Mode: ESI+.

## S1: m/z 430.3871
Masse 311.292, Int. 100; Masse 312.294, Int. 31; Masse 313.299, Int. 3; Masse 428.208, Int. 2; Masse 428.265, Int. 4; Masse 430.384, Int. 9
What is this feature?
Tentatively bis(2-hydroxyethyl)-methyl-(2-octadecanoyloxyethyl)azanium, CCCCCCCCCCCCCCCCCC(=O)OCC[N+](C)(CCO)CCO or a related isomer (C25H52NO4, [M]+). It comes off at 9.0 min.
Peaks:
311.292 C20H39O2+
430.384 C25H52NO4+ precursor
Structure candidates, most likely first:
bis(2-hydroxyethyl)-methyl-(2-octadecanoyloxyethyl)azanium, CCCCCCCCCCCCCCCCCC(=O)OCC[N+](C)(CCO)CCO as [M]+, p=0.62
2-(2-prop-2-enoxyethoxy)ethyl octadecanoate, C=CCOCCOCCOC(=O)CCCCCCCCCCCCCCCCC as [M+NH4]+, p=0.04
2-[2-[2-(methylamino)ethoxy]ethoxy]ethyl octadecanoate, CCCCCCCCCCCCCCCCCC(=O)OCCOCCOCCNC as [M+H]+, p=0.03
other, p=0.31

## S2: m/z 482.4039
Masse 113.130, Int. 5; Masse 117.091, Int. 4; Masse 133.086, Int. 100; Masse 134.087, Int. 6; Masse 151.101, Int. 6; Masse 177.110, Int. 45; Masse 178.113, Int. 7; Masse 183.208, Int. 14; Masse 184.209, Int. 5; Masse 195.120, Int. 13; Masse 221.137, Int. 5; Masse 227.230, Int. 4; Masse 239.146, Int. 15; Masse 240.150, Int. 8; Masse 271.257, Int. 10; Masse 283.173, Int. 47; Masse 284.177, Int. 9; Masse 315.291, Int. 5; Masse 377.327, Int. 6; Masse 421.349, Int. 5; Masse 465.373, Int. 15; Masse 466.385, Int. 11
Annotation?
Likely formula C25H52O7 ([M+NH4]+, ion C25H56NO7+). It comes off at 9.3 min.
Peaks:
283.173 C12H27O7+
377.327 C21H45O5+
421.349 C23H49O6+ (loss of C2H7NO)
465.373 C25H53O7+ (loss of NH3)
Structure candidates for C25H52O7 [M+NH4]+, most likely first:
CCCCCCCCCCCCCOCCOCCOCCOCCOCCOCCO, p=0.24
CCCCCCCCCCCC(C)OCCOCCOCCOCCOCCOCCO (in silico), p=0.08
other, p=0.68

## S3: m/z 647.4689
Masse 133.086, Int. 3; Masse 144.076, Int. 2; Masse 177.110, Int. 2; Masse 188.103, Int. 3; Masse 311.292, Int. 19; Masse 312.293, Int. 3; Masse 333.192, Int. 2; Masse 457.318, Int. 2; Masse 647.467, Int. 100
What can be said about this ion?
Likely formula C33H68O10 ([M+Na]+, ion C33H68NaO10+). This scan alone may not settle the call. It comes off at 10.0 min.
Peaks:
311.292 C20H39O2+
333.192 C16H29O7+
457.318 C23H46NaO7+
647.467 C33H68NaO10+ precursor
Structure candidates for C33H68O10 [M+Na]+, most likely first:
CCCCCCCCCCCCCCCOCCOCCOCCOCCOCCOCCOCCOCCOCCO, p=0.17
CCCCCCCCCCCCOCC(C)OCC(C)OCC(C)OCCOCCOCCOCCOCCOCCO, p=0.07
CCCCCCCCCCCCCOCCOCCOCCOCCOCCOCCOCCOCCOCCOCC, p=0.06
other, p=0.70

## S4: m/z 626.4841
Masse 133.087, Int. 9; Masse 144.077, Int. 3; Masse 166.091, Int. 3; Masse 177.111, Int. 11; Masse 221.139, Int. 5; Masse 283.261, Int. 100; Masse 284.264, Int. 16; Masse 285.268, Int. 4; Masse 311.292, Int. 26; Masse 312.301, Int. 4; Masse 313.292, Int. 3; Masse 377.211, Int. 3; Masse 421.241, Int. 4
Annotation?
Tentative composition C33H69O10+. The selected precursor is its M+1 isotope peak. It comes off at 10.1 min.

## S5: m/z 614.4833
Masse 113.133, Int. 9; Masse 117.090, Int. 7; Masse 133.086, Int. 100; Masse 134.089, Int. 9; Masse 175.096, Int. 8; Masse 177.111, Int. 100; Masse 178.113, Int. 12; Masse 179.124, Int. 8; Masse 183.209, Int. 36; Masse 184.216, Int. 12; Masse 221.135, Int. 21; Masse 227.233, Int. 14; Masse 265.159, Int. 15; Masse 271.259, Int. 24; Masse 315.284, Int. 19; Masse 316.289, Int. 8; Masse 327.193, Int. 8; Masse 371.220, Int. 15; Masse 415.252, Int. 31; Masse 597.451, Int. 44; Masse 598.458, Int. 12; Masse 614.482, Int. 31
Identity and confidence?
Tentatively CCCCCCCCCCCCCOCCOCCOCCOCCOCCOCCOCCOCCOCCO or a related isomer (C31H64O10, [M+NH4]+). Class: Organooxygen compounds. It comes off at 9.2 min.
Peaks:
113.133 C8H17+
117.090 C6H13O2+
175.096 C8H15O4+
183.209 C13H27+
265.159 C19H21O+
415.252 C18H39O10+
597.451 C31H65O10+ (loss of NH3)
598.458 C30H64NO10+ (loss of CH4)
614.482 C31H68NO10+ precursor
Structure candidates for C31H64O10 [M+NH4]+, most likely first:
CCCCCCCCCCCCCOCCOCCOCCOCCOCCOCCOCCOCCOCCO, p=0.37
CC(C)CCCCCCCCCCOCCOCCOCCOCCOCCOCCOCCOCCOCCO, p=0.06
CCCCCCCCCCC(C)COCCOCCOCCOCCOCCOCCOCCOCCOCCO, p=0.04
other, p=0.53

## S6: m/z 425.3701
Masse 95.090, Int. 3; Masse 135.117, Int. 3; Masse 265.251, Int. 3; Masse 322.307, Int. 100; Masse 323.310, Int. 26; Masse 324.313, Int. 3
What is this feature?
Tentatively CCCCCCCCC=CCCCCCCCC(=O)NCCC[N+](C)(C)CC(=O)[O-] or a related isomer (C25H48N2O3, [M+H]+). It comes off at 8.1 min.
Peaks:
322.307 C21H40NO+
Structure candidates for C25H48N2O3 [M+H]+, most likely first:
CCCCCCCCC=CCCCCCCCC(=O)NCCC[N+](C)(C)CC(=O)[O-], p=0.69
other, p=0.31

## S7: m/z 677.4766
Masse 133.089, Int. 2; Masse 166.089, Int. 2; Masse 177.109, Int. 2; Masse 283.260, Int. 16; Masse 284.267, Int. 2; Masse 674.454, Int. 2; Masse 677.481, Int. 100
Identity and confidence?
Likely formula C34H70O11 ([M+Na]+, ion C34H70NaO11+). This ion alone may not settle the call. It comes off at 9.5 min.
Peaks:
283.260 C18H35O2+
677.481 C34H70NaO11+ precursor

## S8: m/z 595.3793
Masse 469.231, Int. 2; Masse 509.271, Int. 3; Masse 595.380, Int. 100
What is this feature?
The ion is C33H55O9+. This scan alone may not settle the call. It comes off at 8.5 min.
Peaks:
509.271 C27H41O9+ (loss of C6H14)
595.380 C33H55O9+ precursor

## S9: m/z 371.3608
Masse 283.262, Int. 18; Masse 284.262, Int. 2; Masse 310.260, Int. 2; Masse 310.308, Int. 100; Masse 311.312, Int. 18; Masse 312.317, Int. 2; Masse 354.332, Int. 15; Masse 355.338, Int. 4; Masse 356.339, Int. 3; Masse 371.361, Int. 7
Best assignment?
Likely formula C22H46N2O2 ([M+H]+, ion C22H47N2O2+). It comes off at 8.4 min.
Peaks:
283.262 C18H35O2+ (loss of C4H12N2)
310.308 C20H40NO+ (loss of C2H7NO)
354.332 C22H44NO2+ (loss of NH3)
371.361 C22H47N2O2+ precursor
Structure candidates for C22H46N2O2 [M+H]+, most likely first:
N-[2-(2-hydroxyethylamino)ethyl]octadecanamide, CCCCCCCCCCCCCCCCCC(=O)NCCNCCO, p=0.30
N-(2-aminoethyl)-N-(2-hydroxyethyl)octadecanamide, CCCCCCCCCCCCCCCCCC(=O)N(CCN)CCO, p=0.03
other, p=0.67

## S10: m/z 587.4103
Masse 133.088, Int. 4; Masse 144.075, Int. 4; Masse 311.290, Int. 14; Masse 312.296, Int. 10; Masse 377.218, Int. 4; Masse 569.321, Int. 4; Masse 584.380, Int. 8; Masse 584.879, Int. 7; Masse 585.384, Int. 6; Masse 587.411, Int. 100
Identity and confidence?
The ion is C30H60NaO9+. This ion alone may not settle the call. It comes off at 10.1 min.

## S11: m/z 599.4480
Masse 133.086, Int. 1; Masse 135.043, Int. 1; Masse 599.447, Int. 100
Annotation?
Likely formula C32H64O8 ([M+Na]+, ion C32H64NaO8+). This ion alone may not settle the call. It comes off at 10.7 min.

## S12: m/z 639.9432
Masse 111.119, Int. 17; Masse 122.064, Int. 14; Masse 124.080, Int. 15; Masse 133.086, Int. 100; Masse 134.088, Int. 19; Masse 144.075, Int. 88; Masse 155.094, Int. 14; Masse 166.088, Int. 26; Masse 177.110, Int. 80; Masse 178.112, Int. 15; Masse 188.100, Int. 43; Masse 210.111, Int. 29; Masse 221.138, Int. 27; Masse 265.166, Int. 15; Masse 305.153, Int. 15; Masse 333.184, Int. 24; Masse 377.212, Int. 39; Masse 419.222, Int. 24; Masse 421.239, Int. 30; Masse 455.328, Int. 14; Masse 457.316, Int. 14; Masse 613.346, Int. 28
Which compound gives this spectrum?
Fragments with one fitting formula: 144.075 C5H10N3O2+, 111.119 C8H15+. It comes off at 10.9 min.

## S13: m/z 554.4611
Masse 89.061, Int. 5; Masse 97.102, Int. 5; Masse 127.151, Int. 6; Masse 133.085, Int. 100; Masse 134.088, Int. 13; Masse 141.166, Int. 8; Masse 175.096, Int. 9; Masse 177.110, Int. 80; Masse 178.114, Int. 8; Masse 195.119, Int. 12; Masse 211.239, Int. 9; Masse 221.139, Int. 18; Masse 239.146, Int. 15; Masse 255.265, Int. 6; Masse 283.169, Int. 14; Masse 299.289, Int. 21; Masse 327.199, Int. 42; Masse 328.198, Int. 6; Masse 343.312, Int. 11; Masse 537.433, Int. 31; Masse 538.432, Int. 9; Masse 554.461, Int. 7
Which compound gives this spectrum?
Tentatively CCCCCCCCCCCCCCCOCCOCCOCCOCCOCCOCCOCCO or a related isomer (C29H60O8, [M+NH4]+). Class: Organooxygen compounds. It comes off at 10.1 min.
Peaks:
97.102 C7H13+
175.096 C8H15O4+
195.119 C15H15+
327.199 C14H31O8+
328.198 C13H30NO8+
537.433 C29H61O8+ (loss of NH3)
538.432 C28H60NO8+ (loss of CH4)
554.461 C29H64NO8+ precursor
Structure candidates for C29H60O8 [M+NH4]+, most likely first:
CCCCCCCCCCCCCCCOCCOCCOCCOCCOCCOCCOCCO, p=0.55
other, p=0.45

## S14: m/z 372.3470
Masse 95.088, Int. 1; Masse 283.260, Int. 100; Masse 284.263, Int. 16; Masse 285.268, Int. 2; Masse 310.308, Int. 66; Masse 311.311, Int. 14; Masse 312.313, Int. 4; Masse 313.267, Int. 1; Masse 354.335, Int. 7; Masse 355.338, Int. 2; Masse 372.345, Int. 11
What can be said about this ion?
Likely formula C22H45NO3 ([M+H]+, ion C22H46NO3+). It comes off at 8.4 min.
Peaks:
283.260 C18H35O2+ (loss of C4H11NO)
310.308 C20H40NO+ (loss of C2H6O2)
354.335 C22H44NO2+ (loss of H2O)
372.345 C22H46NO3+ precursor
Structure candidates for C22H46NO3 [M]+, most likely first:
2-hexadecanoyloxyethyl-(2-hydroxyethyl)-dimethylazanium, CCCCCCCCCCCCCCCC(=O)OCC[N+](C)(C)CCO, p=0.11
other, p=0.89

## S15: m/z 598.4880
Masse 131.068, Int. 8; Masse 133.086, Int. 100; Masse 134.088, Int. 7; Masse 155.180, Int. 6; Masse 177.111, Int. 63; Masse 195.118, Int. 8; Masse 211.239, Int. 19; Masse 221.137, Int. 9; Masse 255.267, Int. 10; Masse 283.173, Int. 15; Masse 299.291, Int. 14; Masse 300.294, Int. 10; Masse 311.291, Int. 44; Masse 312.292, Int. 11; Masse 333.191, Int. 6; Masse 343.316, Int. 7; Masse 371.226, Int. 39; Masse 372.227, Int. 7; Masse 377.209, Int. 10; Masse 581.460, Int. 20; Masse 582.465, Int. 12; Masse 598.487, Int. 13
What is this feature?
Tentatively CCCCCCCCCCCCCCCOCCOCCOCCOCCOCCOCCOCCOCCO or a related isomer (C31H64O9, [M+NH4]+). Class: Organooxygen compounds. It comes off at 10.1 min.
Peaks:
155.180 C11H23+
195.118 C15H15+
255.267 C17H35O+
283.173 C12H27O7+
299.291 C19H39O2+
311.291 C20H39O2+
371.226 C16H35O9+
581.460 C31H65O9+ (loss of NH3)
598.487 C31H68NO9+ precursor
Structure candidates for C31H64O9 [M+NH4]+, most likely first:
CCCCCCCCCCCCCCCOCCOCCOCCOCCOCCOCCOCCOCCO, p=0.41
other, p=0.59

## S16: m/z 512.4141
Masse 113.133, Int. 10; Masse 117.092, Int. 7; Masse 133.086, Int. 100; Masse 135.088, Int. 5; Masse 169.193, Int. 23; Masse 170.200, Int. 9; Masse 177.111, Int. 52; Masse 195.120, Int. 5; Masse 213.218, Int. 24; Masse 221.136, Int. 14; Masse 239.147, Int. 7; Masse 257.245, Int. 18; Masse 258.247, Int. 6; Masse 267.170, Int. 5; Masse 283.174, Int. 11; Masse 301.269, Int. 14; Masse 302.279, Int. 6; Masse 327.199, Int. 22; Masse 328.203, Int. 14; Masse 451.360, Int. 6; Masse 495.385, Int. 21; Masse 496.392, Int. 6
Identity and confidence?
Tentatively Dodecylheptaglycol, CCCCCCCCCCCCOCCOCCOCCOCCOCCOCCOCCO or a related isomer (C26H54O8, [M+NH4]+). Class: Organooxygen compounds. It comes off at 8.7 min.
Peaks:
113.133 C8H17+
117.092 C6H13O2+
221.136 C10H21O5+
239.147 C10H23O6+
257.245 C16H33O2+
283.174 C12H27O7+
327.199 C14H31O8+
451.360 C24H51O7+ (loss of C2H7NO)
495.385 C26H55O8+ (loss of NH3)
Structure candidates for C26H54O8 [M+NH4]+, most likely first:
Dodecylheptaglycol, CCCCCCCCCCCCOCCOCCOCCOCCOCCOCCOCCO, p=0.64
other, p=0.36

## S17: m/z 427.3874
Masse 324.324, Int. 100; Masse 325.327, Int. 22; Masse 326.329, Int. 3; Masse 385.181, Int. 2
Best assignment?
Tentatively carboxymethyl-dimethyl-[3-(octadecanoylamino)propyl]azanium, CCCCCCCCCCCCCCCCCC(=O)NCCC[N+](C)(C)CC(=O)[O-] or a related isomer (C25H50N2O3, [M+H]+). It comes off at 8.7 min.
Peaks:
324.324 C21H42NO+
Structure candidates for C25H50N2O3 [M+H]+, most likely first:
carboxymethyl-dimethyl-[3-(octadecanoylamino)propyl]azanium, CCCCCCCCCCCCCCCCCC(=O)NCCC[N+](C)(C)CC(=O)[O-], p=0.69
CC(C)CCCCCCCCCCCCCCC(=O)NCCC[N+](C)(C)CC(=O)[O-], p=0.06
other, p=0.25

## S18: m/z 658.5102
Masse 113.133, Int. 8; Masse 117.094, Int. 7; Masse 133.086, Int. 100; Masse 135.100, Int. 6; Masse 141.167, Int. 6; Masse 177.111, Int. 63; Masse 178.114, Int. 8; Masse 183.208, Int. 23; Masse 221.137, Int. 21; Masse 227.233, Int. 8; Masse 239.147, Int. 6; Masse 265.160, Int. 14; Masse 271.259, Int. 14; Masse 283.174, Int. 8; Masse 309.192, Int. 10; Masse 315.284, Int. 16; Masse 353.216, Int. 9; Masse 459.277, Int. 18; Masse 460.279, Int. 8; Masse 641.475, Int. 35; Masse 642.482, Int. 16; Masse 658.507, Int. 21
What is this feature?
Tentatively C13-Alcohol-10-ethoxylate, CCCCCCCCCCCCCOCCOCCOCCOCCOCCOCCOCCOCCOCCOCCO or a related isomer (C33H68O11, [M+NH4]+). Class: Organooxygen compounds. It comes off at 9.1 min.
Peaks:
113.133 C8H17+
135.100 C6H15O3+
221.137 C10H21O5+
239.147 C10H23O6+
265.160 C19H21O+
283.174 C12H27O7+
309.192 C14H29O7+
353.216 C16H33O8+
459.277 C20H43O11+
641.475 C33H69O11+ (loss of NH3)
642.482 C32H68NO11+ (loss of CH4)
658.507 C33H72NO11+ precursor
Structure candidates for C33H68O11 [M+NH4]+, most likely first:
C13-Alcohol-10-ethoxylate, CCCCCCCCCCCCCOCCOCCOCCOCCOCCOCCOCCOCCOCCOCCO, p=0.41
CC(C)CCCCCCCCCCOCCOCCOCCOCCOCCOCCOCCOCCOCCOCCO, p=0.04
other, p=0.55

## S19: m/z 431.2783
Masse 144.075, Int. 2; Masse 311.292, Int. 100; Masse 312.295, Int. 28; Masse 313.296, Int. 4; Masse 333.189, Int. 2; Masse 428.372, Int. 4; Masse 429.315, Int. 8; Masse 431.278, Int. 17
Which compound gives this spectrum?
Tentative composition C26H39O5+. This scan alone may not settle the call. It comes off at 9.0 min.

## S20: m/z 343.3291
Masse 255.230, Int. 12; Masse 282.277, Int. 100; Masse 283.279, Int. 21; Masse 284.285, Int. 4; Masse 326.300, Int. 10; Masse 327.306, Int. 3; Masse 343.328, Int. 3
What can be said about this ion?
Likely formula C20H42N2O2 ([M+H]+, ion C20H43N2O2+). It comes off at 7.7 min.
Peaks:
255.230 C16H31O2+ (loss of C4H12N2)
282.277 C18H36NO+ (loss of C2H7NO)
343.328 C20H43N2O2+ precursor
Structure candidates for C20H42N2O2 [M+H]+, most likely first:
N-[2-(2-hydroxyethylamino)ethyl]hexadecanamide, CCCCCCCCCCCCCCCC(=O)NCCNCCO, p=0.30
CCCCCCCCCCCCCCCC(=O)N(CCN)CCO (in silico), p=0.09
other, p=0.61

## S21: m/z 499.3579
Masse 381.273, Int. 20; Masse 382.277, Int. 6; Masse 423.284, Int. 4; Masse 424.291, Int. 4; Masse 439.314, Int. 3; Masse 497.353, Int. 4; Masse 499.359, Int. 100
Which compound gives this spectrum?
Tentative composition C26H52NaO7+. This scan alone may not settle the call. It comes off at 10.4 min.

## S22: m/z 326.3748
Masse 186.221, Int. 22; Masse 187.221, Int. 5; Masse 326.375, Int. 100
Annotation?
[M]+ of C22H48N: Didecyl-dimethylammonium, CCCCCCCCCC[N+](C)(C)CCCCCCCCCC, or an isomer much like it. Class: Organonitrogen compounds. It comes off at 8.9 min.
Peaks:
186.221 C12H28N+
326.375 C22H48N+ precursor
Structure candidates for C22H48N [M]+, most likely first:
Didecyl-dimethylammonium, CCCCCCCCCC[N+](C)(C)CCCCCCCCCC, p=0.96
other, p=0.04

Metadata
Organism listed for the study: Homo sapiens
Instrument: maXis
Material: child mattress dust
Health: asthma
Data set: Mattress Dust
Accession: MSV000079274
